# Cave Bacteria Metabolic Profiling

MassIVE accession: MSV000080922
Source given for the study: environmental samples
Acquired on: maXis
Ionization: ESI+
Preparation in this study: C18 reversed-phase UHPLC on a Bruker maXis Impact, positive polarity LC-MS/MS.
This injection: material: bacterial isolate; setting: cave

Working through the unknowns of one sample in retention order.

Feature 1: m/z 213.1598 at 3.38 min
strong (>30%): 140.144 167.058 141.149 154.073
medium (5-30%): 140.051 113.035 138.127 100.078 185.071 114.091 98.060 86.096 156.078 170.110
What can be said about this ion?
Likely formula C11H20N2O2 ([M+H]+, ion C11H21N2O2+). This scan alone may not settle the call.
Peak formulas, by exact mass: 140.144 C9H18N+ loss of C2H3NO2; 138.127 C9H16N+ loss of C2H5NO2; 114.091 C6H12NO+ loss of C5H9NO; 113.035 C4H5N2O2+ loss of C7H16; 100.078 C5H10NO+ loss of C6H11NO; 98.060 C5H8NO+ loss of C6H13NO; 86.096 C5H12N+ loss of C6H9NO2

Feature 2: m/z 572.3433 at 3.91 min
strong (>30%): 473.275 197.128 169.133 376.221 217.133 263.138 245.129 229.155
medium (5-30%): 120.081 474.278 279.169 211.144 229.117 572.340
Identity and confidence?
Tentatively CC(C)CC(NC(=O)C(Cc1ccccc1)NC(=O)C1CCCN1C(=O)C1CCCN1C(=O)C(N)C(C)C)C(=O)O or a related isomer (C30H45N5O6, [M+H]+).
Chance of each structure for C30H45N5O6 [M+H]+: CC(C)CC(NC(=O)C(Cc1ccccc1)NC(=O)C1CCCN1C(=O)C1CCCN1C(=O)C(N)C(C)C)C(=O)O, p=53%; CCC(C)C(NC(=O)C(Cc1ccccc1)NC(=O)C1CCCN1C(=O)C1CCCN1C(=O)C(N)C(C)C)C(=O)O (in silico), p=5%; something else, p=42%
Peak formulas, by exact mass: 572.340 precursor; 473.275 C25H37N4O5+ loss of C5H9NO; 245.129 C14H17N2O2+; 229.155 C11H21N2O3+; 229.117 C10H17N2O4+; 217.133 C13H17N2O+; 211.144 C11H19N2O2+; 197.128 C10H17N2O2+; 169.133 C9H17N2O+; 120.081 C8H10N+

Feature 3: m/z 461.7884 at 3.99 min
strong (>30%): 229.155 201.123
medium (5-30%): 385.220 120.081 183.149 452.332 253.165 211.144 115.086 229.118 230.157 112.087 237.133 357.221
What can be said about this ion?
By mass alone: 115.086 C5H11N2O+.

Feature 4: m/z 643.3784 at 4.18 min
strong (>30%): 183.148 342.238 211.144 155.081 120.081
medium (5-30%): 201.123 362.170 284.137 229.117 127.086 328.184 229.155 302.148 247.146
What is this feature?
Likely formula C33H50N6O7 ([M+H]+, ion C33H51N6O7+).
Chance of each structure for C33H50N6O7 [M+H]+: CCC(C)C(NC(=O)C(NC(=O)C1CCCN1C(=O)C(Cc1ccccc1)NC(=O)C1CCCN1C(=O)CN)C(C)CC)C(=O)O, p=9%; CCC(C)C(NC(=O)C1CCCN1C(=O)C(Cc1ccccc1)NC(=O)C1CCCN1C(=O)CN)C(=O)NC(CC(C)C)C(=O)O, p=3%; something else, p=88%
Peak formulas, by exact mass: 229.155 C11H21N2O3+; 211.144 C11H19N2O2+; 201.123 C9H17N2O3+; 183.148 C10H19N2O+; 155.081 C7H11N2O2+; 127.086 C6H11N2O+; 120.081 C8H10N+

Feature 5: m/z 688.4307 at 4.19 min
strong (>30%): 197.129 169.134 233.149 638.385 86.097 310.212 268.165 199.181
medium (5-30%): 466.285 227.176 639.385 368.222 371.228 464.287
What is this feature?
By mass alone: 86.097 C5H12N+. Possible markers: 86.097 (leucine or isoleucine immonium).

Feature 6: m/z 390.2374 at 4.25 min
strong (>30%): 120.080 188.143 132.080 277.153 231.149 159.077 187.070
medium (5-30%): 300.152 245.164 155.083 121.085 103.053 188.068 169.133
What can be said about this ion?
Best ion formula, uncertain: C21H32N3O4+. This scan alone may not settle the call.
Peak formulas, by exact mass: 277.153 C15H21N2O3+ loss of C6H11NO; 245.164 C15H21N2O+ loss of C6H11NO3; 231.149 C14H19N2O+ loss of C7H13NO3; 188.143 C13H18N+; 187.070 C7H11N2O4+; 169.133 C9H17N2O+; 159.077 C6H11N2O3+; 155.083 C7H11N2O2+; 132.080 C9H10N+; 120.080 C8H10N+; 103.053 C8H7+

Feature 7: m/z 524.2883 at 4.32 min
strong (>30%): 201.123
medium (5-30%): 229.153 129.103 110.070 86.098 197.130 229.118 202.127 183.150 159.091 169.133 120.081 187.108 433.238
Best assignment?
By mass alone: 86.098 C5H12N+. Possible markers: 86.098 (leucine or isoleucine immonium).

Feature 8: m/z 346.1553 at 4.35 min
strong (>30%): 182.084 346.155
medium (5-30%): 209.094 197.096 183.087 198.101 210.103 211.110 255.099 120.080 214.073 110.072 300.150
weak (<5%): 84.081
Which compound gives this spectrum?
Likely formula C21H19N3O2 ([M+H]+, ion C21H20N3O2+).
Peak formulas, by exact mass: 346.155 precursor; 300.150 C20H18N3+ loss of CH2O2; 211.110 C15H15O+ loss of C6H5N3O; 210.103 C13H12N3+ loss of C8H8O2; 198.101 C12H12N3+ loss of C9H8O2; 197.096 C14H13O+ loss of C7H7N3O; 120.080 C8H10N+; 110.072 C5H8N3+

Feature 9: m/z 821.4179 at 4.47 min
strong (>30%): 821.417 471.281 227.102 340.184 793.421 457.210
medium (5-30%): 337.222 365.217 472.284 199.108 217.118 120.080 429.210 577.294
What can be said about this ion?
Likely formula C41H56N8O10 ([M+H]+, ion C41H57N8O10+). This scan alone may not settle the call.
Peak formulas, by exact mass: 821.417 precursor; 793.421 C40H57N8O9+ loss of CO; 199.108 C9H15N2O3+; 120.080 C8H10N+

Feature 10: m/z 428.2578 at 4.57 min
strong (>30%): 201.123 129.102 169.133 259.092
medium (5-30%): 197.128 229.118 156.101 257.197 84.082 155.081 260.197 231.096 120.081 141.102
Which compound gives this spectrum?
By mass alone: 84.082 C5H10N+. Possible markers: 84.082 (lysine or pipecolate immonium). Candidate ion formulas, none certain: C21H38N3O4S+ (score 0.12, explains 87%).

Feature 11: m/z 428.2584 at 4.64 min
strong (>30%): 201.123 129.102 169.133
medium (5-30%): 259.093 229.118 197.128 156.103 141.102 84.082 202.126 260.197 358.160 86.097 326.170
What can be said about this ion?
By mass alone: 86.097 C5H12N+, 84.082 C5H10N+. Possible markers: 84.082 (lysine or pipecolate immonium). Candidate ion formulas, none certain: C21H38N3O4S+ (score 0.11, explains 80%).

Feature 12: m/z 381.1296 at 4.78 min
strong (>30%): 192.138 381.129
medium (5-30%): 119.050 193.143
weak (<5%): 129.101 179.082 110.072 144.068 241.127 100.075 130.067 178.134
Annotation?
Best ion formula, uncertain: C20H22NaO6+. Another ion of the same compound would help confirm this. Some main peaks are unassigned, so the spectrum may be mixed.

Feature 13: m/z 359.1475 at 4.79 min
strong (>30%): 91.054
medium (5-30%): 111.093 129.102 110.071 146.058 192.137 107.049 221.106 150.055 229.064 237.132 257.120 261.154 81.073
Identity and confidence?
By mass alone: 111.093 C6H11N2+.

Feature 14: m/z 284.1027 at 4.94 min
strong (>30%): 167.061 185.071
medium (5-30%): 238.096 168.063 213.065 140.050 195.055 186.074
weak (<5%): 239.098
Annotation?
[M+H]+ of C15H13N3O3; best candidate, uncertain: 2-(9H-pyrido[3,4-b]indole-3-carbonylamino)propanoic acid, CC(NC(=O)c1cc2c(cn1)[nH]c1ccccc12)C(=O)O.
Chance of each structure for C15H13N3O3 [M+H]+: 2-(9H-pyrido[3,4-b]indole-3-carbonylamino)propanoic acid, CC(NC(=O)c1cc2c(cn1)[nH]c1ccccc12)C(=O)O, p=51%; CC(NC(=O)c1nccc2c1[nH]c1ccccc12)C(=O)O (in silico), p=8%; something else, p=41%
Peak formulas, by exact mass: 238.096 C14H12N3O+ loss of CH2O2; 213.065 C12H9N2O2+ loss of C3H5NO; 195.055 C12H7N2O+ loss of C3H7NO2; 185.071 C11H9N2O+ loss of C4H5NO2; 167.061 C11H7N2+ loss of C4H7NO3; 140.050 C10H6N+ loss of C5H8N2O3

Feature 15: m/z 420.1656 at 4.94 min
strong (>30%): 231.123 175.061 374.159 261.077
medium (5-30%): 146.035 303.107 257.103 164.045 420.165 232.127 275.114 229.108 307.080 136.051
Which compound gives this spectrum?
Likely formula C22H21N5O4 ([M+H]+, ion C22H22N5O4+).
Peak formulas, by exact mass: 420.165 precursor; 374.159 C21H20N5O2+ loss of CH2O2; 307.080 C16H11N4O3+ loss of C6H11NO; 303.107 C14H15N4O4+ loss of C8H7N; 275.114 C13H15N4O3+ loss of C9H7NO; 261.077 C15H9N4O+ loss of C7H13NO3; 257.103 C13H13N4O2+ loss of C9H9NO2; 231.123 C12H15N4O+ loss of C10H7NO3; 229.108 C12H13N4O+ loss of C10H9NO3; 175.061 C8H7N4O+; 164.045 C7H6N3O2+; 146.035 C7H4N3O+; 136.051 C6H6N3O+

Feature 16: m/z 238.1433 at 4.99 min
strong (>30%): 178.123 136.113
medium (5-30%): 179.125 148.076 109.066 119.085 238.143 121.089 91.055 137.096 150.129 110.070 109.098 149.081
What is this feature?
Likely formula C13H19NO3 ([M+H]+, ion C13H20NO3+).
Peak formulas, by exact mass: 238.143 precursor; 178.123 C11H16NO+ loss of C2H4O2; 150.129 C10H16N+ loss of C3H4O3; 148.076 C9H10NO+ loss of C4H10O2; 137.096 C9H13O+ loss of C4H7NO2; 136.113 C9H14N+ loss of C4H6O3; 119.085 C9H11+ loss of C4H9NO3; 109.066 C7H9O+ loss of C6H11NO2; 91.055 C7H7+ loss of C6H13NO3

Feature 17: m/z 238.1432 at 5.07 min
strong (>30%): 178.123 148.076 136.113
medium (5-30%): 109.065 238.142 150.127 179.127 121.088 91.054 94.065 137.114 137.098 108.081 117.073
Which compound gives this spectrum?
Likely formula C13H19NO3 ([M+H]+, ion C13H20NO3+).
Peak formulas, by exact mass: 238.142 precursor; 178.123 C11H16NO+ loss of C2H4O2; 150.127 C10H16N+ loss of C3H4O3; 148.076 C9H10NO+ loss of C4H10O2; 137.098 C9H13O+ loss of C4H7NO2; 136.113 C9H14N+ loss of C4H6O3; 109.065 C7H9O+ loss of C6H11NO2; 108.081 C7H10N+ loss of C6H10O3; 94.065 C6H8N+ loss of C7H12O3; 91.054 C7H7+ loss of C6H13NO3

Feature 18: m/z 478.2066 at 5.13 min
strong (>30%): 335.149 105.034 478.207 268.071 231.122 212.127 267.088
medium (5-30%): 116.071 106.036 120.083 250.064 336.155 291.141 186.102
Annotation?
By mass alone: 116.071 C5H10NO2+.

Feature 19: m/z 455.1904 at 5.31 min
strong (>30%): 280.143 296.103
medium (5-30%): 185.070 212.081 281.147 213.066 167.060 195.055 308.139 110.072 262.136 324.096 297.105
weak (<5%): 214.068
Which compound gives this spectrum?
Best ion formula, uncertain: C23H27N4O6+.
Peak formulas, by exact mass: 324.096 C17H14N3O4+ loss of C6H13NO2; 308.139 C18H18N3O2+ loss of C5H9NO4; 296.103 C16H14N3O3+ loss of C7H13NO3; 280.143 C17H18N3O+ loss of C6H9NO5; 262.136 C17H16N3+ loss of C6H11NO6; 213.066 C12H9N2O2+; 212.081 C12H10N3O+; 195.055 C12H7N2O+; 185.070 C11H9N2O+; 167.060 C11H7N2+; 110.072 C5H8N3+

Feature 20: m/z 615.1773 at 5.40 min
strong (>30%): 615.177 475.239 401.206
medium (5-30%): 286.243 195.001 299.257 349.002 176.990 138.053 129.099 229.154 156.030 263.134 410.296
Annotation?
Unassigned.

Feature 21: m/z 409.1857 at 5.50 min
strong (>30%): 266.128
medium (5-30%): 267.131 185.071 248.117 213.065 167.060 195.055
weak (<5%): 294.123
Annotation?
Tentatively CC(C)C(NC(=O)c1cc2c(cn1)[nH]c1ccccc12)C(=O)N1CCCC1C(=O)O or a related isomer (C22H24N4O4, [M+H]+).
Chance of each structure for C22H24N4O4 [M+H]+: CC(C)C(NC(=O)c1cc2c(cn1)[nH]c1ccccc12)C(=O)N1CCCC1C(=O)O, p=63%; something else, p=37%
Peak formulas, by exact mass: 266.128 C16H16N3O+ loss of C6H9NO3; 248.117 C16H14N3+ loss of C6H11NO4; 213.065 C12H9N2O2+ loss of C10H16N2O2; 195.055 C12H7N2O+; 185.071 C11H9N2O+; 167.060 C11H7N2+

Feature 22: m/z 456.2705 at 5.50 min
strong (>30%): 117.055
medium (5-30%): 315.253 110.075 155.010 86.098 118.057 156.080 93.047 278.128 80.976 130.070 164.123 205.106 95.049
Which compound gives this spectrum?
A weak lead: LPE 15:0;O, C20H42NO8P, [M+H]+. This scan alone may not settle the call.
Peak formulas, by exact mass: 315.253 C18H35O4+ loss of C2H8NO4P; 205.106 C9H17O5+; 155.010 C3H8O5P+; 117.055 C5H9O3+; 95.049 C6H7O+; 86.098 C5H12N+

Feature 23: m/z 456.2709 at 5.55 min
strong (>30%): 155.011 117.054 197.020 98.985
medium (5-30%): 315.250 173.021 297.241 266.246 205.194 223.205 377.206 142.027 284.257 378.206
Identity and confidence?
A weak lead: LPE 15:0;O, C20H42NO8P, [M+H]+.
Peak formulas, by exact mass: 378.206 C17H33NO6P+ loss of C3H10O2; 377.206 C18H34O6P+ loss of C2H9NO2; 315.250 C18H35O4+ loss of C2H8NO4P; 297.241 C18H33O3+ loss of C2H10NO5P; 284.257 C17H34NO2+ loss of C3H9O6P; 266.246 C17H32NO+ loss of C3H11O7P; 223.205 C15H27O+; 205.194 C15H25+; 197.020 C5H10O6P+; 173.021 C3H10O6P+; 117.054 C5H9O3+; 98.985 H4O4P+

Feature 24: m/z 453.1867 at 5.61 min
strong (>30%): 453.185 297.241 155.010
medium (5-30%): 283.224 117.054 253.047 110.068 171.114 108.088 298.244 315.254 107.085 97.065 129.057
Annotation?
No annotation.

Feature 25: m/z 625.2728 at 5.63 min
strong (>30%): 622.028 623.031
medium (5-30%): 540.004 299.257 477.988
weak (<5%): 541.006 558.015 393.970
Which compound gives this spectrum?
Best ion formula, uncertain: C24H51O14P2+. This scan alone may not settle the call. Some main peaks are unassigned, so the spectrum may be mixed.

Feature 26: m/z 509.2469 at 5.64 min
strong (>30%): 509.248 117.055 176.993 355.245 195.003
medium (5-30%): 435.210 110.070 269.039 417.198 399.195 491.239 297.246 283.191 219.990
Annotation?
Losses from the precursor: H2O to 491.239. Candidate ion formulas, none certain: C23H38N2NaO9+ (score 0.14, explains 93%).

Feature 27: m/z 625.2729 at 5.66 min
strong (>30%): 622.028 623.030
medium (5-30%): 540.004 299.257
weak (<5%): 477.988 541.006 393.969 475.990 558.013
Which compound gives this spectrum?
Best ion formula, uncertain: C24H51O14P2+. This scan alone may not settle the call. Some main peaks are unassigned, so the spectrum may be mixed.

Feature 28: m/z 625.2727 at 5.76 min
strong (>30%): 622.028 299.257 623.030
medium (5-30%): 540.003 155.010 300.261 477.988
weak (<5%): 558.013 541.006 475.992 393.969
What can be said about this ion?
Likely formula C24H50O14P2 ([M+H]+, ion C24H51O14P2+). Some main peaks are unassigned, so the spectrum may be mixed.

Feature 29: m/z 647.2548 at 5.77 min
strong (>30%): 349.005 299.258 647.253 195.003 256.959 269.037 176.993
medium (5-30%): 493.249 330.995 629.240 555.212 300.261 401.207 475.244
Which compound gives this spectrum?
Likely formula C24H50O14P2 ([M+Na]+, ion C24H50NaO14P2+).
Chance of each structure for C24H50O14P2 [M+Na]+: CCC(C)CCCCCCCCCCC(=O)OCC(O)COP(=O)(O)OCC(O)COP(=O)(O)OCC(O)CO (in silico), p=7%; CCCCCCCCCCCCCCC(=O)OCC(O)COP(=O)(O)OCC(O)COP(=O)(O)OCC(O)CO (in silico), p=3%; something else, p=90%
Peak formulas, by exact mass: 647.253 precursor; 629.240 C24H48NaO13P2+ loss of H2O; 401.207 C18H35NaO6P+; 299.258 C18H35O3+; 195.003 C3H9NaO6P+
